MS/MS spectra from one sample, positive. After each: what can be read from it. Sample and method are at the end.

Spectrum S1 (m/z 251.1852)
57.034 8 <C3H5O+>;
59.050 100 <C3H7O+>;
81.071 3;
83.050 2;
83.938 2;
99.081 3;
109.065 2;
113.086 2;
117.091 14 <C6H13O2+>;
131.086 2;
140.819 2;
195.065 3;
213.077 3;
233.151 9;
251.183 2
Identity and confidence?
[M+H]+ of C12H26O5; best candidate, uncertain: Tetrapropylene glycol, CC(O)COC(C)COC(C)COC(C)CO. Class: Organooxygen compounds. (p = 0.51). Retention time: 2.9 min.
Possible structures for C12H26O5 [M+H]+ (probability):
  Tetrapropylene glycol, CC(O)COC(C)COC(C)COC(C)CO 51%
  CC(O)COCC(C)OC(C)COCC(C)O 7%
  1-[2-[2-(2-hydroxypropoxy)propoxy]propoxy]propan-2-ol, CC(O)COCC(C)OCC(C)OCC(C)O 6%
  3-[3-[3-(3-hydroxypropoxy)propoxy]propoxy]propan-1-ol, OCCCOCCCOCCCOCCCO 4%
  none of these 32%

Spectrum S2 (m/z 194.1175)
58.066 19 <C3H8N+>;
59.074 1;
70.942 1;
107.049 4 <C7H7O+ loss of C4H9NO>;
109.065 3 <C7H9O+ loss of C4H7NO>;
111.969 4;
129.979 3;
135.044 61 <C8H7O2+ loss of C3H9N>;
153.054 3;
194.117 100 <C11H16NO2+ (precursor)>
What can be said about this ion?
[M]+ of C11H16NO2; best candidate, uncertain: (4-carboxyphenyl)methyl-trimethylazanium, C[N+](C)(C)Cc1ccc(C(=O)O)cc1. (p = 0.58). Retention time: 3.3 min.
Possible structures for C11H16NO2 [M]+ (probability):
  (4-carboxyphenyl)methyl-trimethylazanium, C[N+](C)(C)Cc1ccc(C(=O)O)cc1 58%
  (3-carboxyphenyl)methyl-trimethylazanium, C[N+](C)(C)Cc1cccc(C(=O)O)c1 6%
  none of these 36%

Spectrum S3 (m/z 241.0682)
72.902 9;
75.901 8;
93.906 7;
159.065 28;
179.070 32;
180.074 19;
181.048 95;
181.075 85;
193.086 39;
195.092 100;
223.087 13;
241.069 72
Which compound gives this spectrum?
Composition C9H14NaO6+; not identified further. Retention time: 3.0 min.

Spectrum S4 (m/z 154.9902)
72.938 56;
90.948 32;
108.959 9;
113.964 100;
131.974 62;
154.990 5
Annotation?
Reads as inorganic or metal-containing ion. (p = 0.80). Retention time: 3.0 min.

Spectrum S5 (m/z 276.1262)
56.050 9 <C3H6N+>;
58.996 7 <C2H3S+>;
67.055 9 <C5H7+>;
69.071 7 <C5H9+>;
76.022 12 <C2H6NS+>;
86.006 18 <C3H4NS+>;
86.990 11 <C3H3OS+>;
88.040 4 <C3H6NO2+>;
91.055 6 <C7H7+>;
93.070 18 <C7H9+>;
95.086 5 <C7H11+>;
97.011 28 <C5H5S+>;
97.065 7 <C6H9O+>;
105.001 5 <C3H5O2S+>;
107.086 7 <C8H11+>;
109.102 20 <C8H13+>;
119.086 6 <C9H11+>;
132.011 34 <C4H6NO2S+>;
132.996 5 <C4H5O3S+>;
135.080 10 <C9H11O+>;
137.096 11 <C9H13O+>;
141.073 5 <C8H13S+>;
151.057 9 <C9H11S+>;
154.123 34 <C9H16NO+>;
169.068 6 <C9H13OS+>;
172.133 16 <C9H18NO2+>;
177.073 8 <C11H13S+ loss of CH9NO4>;
195.084 16 <C11H15OS+ loss of CH7NO3>;
212.110 48 <C11H18NOS+ loss of CH2O2 + H2O>;
213.094 7 <C11H17O2S+ loss of CH5NO2>;
216.138 6;
223.078 7 <C12H15O2S+ loss of 2 H2O + NH3>;
230.121 31 <C11H20NO2S+ loss of CH2O2>;
258.116 23 <C12H20NO3S+ loss of H2O>;
259.100 15;
276.126 100 <C12H22NO4S+ (precursor)>
Identity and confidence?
[M+H]+ of C12H21NO4S; best candidate, uncertain: 2-(7-carboxyheptyl)-1,3-thiazolidine-4-carboxylic acid, O=C(O)CCCCCCCC1NC(C(=O)O)CS1. Class: Carboxylic acids and derivatives. (p = 0.68). Retention time: 2.8 min.
Possible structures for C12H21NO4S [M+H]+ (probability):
  2-(7-carboxyheptyl)-1,3-thiazolidine-4-carboxylic acid, O=C(O)CCCCCCCC1NC(C(=O)O)CS1 68%
  none of these 32%

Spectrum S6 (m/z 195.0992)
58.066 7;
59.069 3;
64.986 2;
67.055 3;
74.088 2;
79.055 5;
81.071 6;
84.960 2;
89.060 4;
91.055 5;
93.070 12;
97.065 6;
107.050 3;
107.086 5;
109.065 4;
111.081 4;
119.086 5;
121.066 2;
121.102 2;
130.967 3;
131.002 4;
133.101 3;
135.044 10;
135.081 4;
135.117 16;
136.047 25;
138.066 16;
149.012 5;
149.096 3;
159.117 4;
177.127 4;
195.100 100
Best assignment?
Ion formula probably C9H16NaO3+. This spectrum alone may not be enough to confirm it. Retention time: 3.2 min.

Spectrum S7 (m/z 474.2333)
57.071 2;
81.071 12 <C6H9+>;
84.081 12 <C5H10N+>;
87.045 2;
95.086 4;
99.044 12 <C5H7O2+>;
101.024 3;
102.092 10 <C5H12NO+>;
103.039 2;
115.039 9 <C5H7O3+>;
123.117 49 <C9H15+>;
159.065 17 <C7H11O4+>;
176.091 2;
203.055 27 <C8H11O6+>;
216.123 73 <C10H18NO4+>;
220.082 4 <C8H14NO6+>;
242.140 3;
260.113 100 <C11H18NO6+>;
286.129 4 <C13H20NO6+>;
342.193 3;
360.084 2;
474.234 49 <C22H36NO10+ (precursor)>
What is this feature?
Ion formula probably C22H36NO10+. (p = 0.70). Retention time: 2.8 min.

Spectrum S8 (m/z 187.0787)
53.039 1;
55.019 6 <C3H3O+>;
55.055 17 <C4H7+>;
58.996 10 <C2H3S+>;
61.011 12 <C2H5S+>;
69.071 7 <C5H9+>;
73.011 34 <C3H5S+>;
79.055 19 <C6H7+>;
81.070 100 <C6H9+>;
85.011 2;
87.027 4 <C4H7S+>;
113.042 2;
115.058 7 <C6H11S+ loss of C3H4O2>;
187.080 2 <C9H15O2S+ (precursor)>
Which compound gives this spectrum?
Ion formula probably C9H15O2S+. (p = 0.69). Retention time: 2.9 min.

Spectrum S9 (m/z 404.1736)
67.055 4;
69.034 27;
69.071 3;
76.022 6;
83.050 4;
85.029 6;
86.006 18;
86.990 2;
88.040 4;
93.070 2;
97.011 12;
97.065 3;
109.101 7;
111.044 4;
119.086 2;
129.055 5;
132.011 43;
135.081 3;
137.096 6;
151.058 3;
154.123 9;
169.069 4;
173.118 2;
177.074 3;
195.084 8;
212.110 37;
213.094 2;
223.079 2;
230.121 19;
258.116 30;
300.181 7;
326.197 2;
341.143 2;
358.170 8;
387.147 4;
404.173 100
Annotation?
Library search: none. No formula scored well. Precursor loses CH2O2 to 358.170. By mass alone: 173.118 C9H17O3+, 154.123 C9H16NO+, 137.096 C9H13O+, 135.081 C9H11O+, 129.055 C6H9O3+, 111.044 C6H7O2+, 109.101 C8H13+, 97.065 C6H9O+, 88.040 C3H6NO2+, 85.029 C4H5O2+, 83.050 C5H7O+, 69.034 C4H5O+. Retention time: 3.1 min.

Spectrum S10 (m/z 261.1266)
55.055 8 <C4H7+>;
57.071 4;
58.996 3;
61.011 3;
70.066 1;
73.011 4 <C3H5S+>;
74.007 4;
74.024 2;
76.022 2;
79.055 2;
81.070 15 <C6H9+>;
83.086 15 <C6H11+>;
84.045 8 <C4H6NO+>;
85.011 3;
87.027 2;
98.097 3;
99.026 2;
100.113 38 <C6H14N+>;
107.086 2;
112.040 17 <C5H6NO2+>;
112.112 6 <C7H14N+>;
115.058 14 <C6H11S+>;
116.017 19 <C4H6NOS+>;
116.053 11 <C5H10NS+>;
124.112 3;
130.050 13 <C5H8NO3+>;
141.073 16 <C8H13S+>;
143.090 2;
144.011 8 <C5H6NO2S+>;
145.060 2;
149.024 2;
158.100 100 <C8H16NS+>;
158.118 50 <C8H16NO2+>;
162.022 19 <C5H8NO3S+ loss of C6H13N>;
244.100 32 <C11H18NO3S+ loss of NH3>;
261.127 47 <C11H21N2O3S+ (precursor)>
Annotation?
Tentatively 2-[(2-pentyl-1,3-thiazolidine-4-carbonyl)amino]acetic acid, CCCCCC1NC(C(=O)NCC(=O)O)CS1 or a related isomer (C11H20N2O3S, [M+H]+). Class: Carboxylic acids and derivatives. (p = 0.66). Retention time: 3.2 min.
Possible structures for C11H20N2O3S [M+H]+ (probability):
  2-[(2-pentyl-1,3-thiazolidine-4-carbonyl)amino]acetic acid, CCCCCC1NC(C(=O)NCC(=O)O)CS1 66%
  none of these 34%

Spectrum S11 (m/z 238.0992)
55.055 2 <C4H7+>;
56.050 1 <C3H6N+>;
70.066 1 <C4H8N+>;
71.074 5;
72.081 6 <C4H10N+>;
103.055 1 <C8H7+>;
131.073 7 <C9H9N+•>;
132.081 2 <C9H10N+>;
139.031 13 <C8H8Cl+ loss of C5H9NO>;
151.030 1;
166.042 11 <C9H9ClN+ loss of C4H8O>;
167.027 3 <C9H8ClO+ loss of C4H9N>;
167.050 15 <C9H10ClN+•>;
168.058 1 <C9H11ClN+ loss of C4H6O>;
182.037 2 <C9H9ClNO+ loss of C4H8>;
184.052 2 <C9H11ClNO+ loss of C4H6>;
196.089 1 <C11H15ClN+ loss of C2H2O>;
215.058 1;
220.089 3 <C13H15ClN+ loss of H2O>;
220.133 1;
238.099 100 <C13H17ClNO+ (precursor)>
What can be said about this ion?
[M+H-H2O]+ of C13H18ClNO2; best candidate, uncertain: Radafaxine, CC1NC(C)(C)COC1(O)c1cccc(Cl)c1. Class: Oxazinanes. (p = 0.67). Retention time: 2.8 min.
Possible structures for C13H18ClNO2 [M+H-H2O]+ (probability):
  Radafaxine, CC1NC(C)(C)COC1(O)c1cccc(Cl)c1 67%
  hydroxybupropion, CC(NC(C)(C)CO)C(=O)c1cccc(Cl)c1 23%
  none of these 10%

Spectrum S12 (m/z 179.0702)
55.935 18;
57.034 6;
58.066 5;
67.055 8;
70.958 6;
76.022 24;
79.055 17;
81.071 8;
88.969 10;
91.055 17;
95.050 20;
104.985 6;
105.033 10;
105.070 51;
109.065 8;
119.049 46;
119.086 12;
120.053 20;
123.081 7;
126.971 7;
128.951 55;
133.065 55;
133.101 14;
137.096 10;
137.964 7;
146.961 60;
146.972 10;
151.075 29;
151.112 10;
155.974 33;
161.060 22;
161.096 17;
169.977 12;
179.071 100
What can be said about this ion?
Composition C10H11O3+; not identified further. Retention time: 3.1 min.

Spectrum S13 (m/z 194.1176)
58.066 19 <C3H8N+>;
59.074 1;
70.942 1;
105.070 1;
107.049 4 <C7H7O+ loss of C4H9NO>;
111.969 3;
129.979 1;
135.044 54 <C8H7O2+ loss of C3H9N>;
152.995 1;
166.122 1;
194.118 100 <C11H16NO2+ (precursor)>
What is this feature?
[M]+ of C11H16NO2; best candidate, uncertain: (4-carboxyphenyl)methyl-trimethylazanium, C[N+](C)(C)Cc1ccc(C(=O)O)cc1. (p = 0.58). Retention time: 3.0 min.
Possible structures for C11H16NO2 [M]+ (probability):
  (4-carboxyphenyl)methyl-trimethylazanium, C[N+](C)(C)Cc1ccc(C(=O)O)cc1 58%
  (3-carboxyphenyl)methyl-trimethylazanium, C[N+](C)(C)Cc1cccc(C(=O)O)c1 6%
  none of these 36%

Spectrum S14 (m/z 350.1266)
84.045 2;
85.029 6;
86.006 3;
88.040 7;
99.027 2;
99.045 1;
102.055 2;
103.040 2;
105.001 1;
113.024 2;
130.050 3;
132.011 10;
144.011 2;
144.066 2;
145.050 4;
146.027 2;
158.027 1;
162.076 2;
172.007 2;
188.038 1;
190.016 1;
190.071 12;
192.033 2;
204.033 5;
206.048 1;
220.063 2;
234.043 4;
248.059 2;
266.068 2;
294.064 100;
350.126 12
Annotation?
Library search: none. No formula scored well. By mass alone: 88.040 C3H6NO2+, 85.029 C4H5O2+. Retention time: 3.3 min.

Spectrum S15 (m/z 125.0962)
53.003 1;
53.039 1;
55.019 13 <C3H3O+ loss of C5H10>;
55.055 69 <C4H7+ loss of C4H6O>;
55.935 1;
57.034 3 <C3H5O+ loss of C5H8>;
59.050 1;
65.039 1;
67.055 15 <C5H7+ loss of C3H6O>;
69.034 6 <C4H5O+ loss of C4H8>;
69.071 18 <C5H9+ loss of C3H4O>;
79.055 19 <C6H7+ loss of C2H6O>;
81.071 37 <C6H9+ loss of C2H4O>;
83.050 10 <C5H7O+ loss of C3H6>;
83.086 8 <C6H11+ loss of C2H2O>;
84.045 1;
91.055 3 <C7H7+ loss of CH6O>;
95.086 1;
97.008 1;
97.065 2;
97.102 37 <C7H13+ loss of CO>;
105.070 2;
107.086 20 <C8H11+ loss of H2O>;
109.065 1;
125.096 100 <C8H13O+ (precursor)>
What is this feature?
Likely formula C8H12O ([M+H]+, ion C8H13O+). (p = 0.78). Retention time: 3.3 min.

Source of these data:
Sample origin: Homo sapiens
Mass spectrometer: Q Exactive
Study design: Human plasma and cerebrospinal fluid were profiled by untargeted LC-MS/MS to study metabolic differences linked to Alzheimer's disease. Samples come from subjects classed as healthy or chronic illness, with CSF and plasma from many of the same people.
Sample: method: C18 reverse phase, positive mode, Q Exactive; extract: methanol-water (4:1); material: blood plasma; clinical group: healthy
Dataset: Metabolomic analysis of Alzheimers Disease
Keywords: Alzheimer's, Plasma, CSF
MassIVE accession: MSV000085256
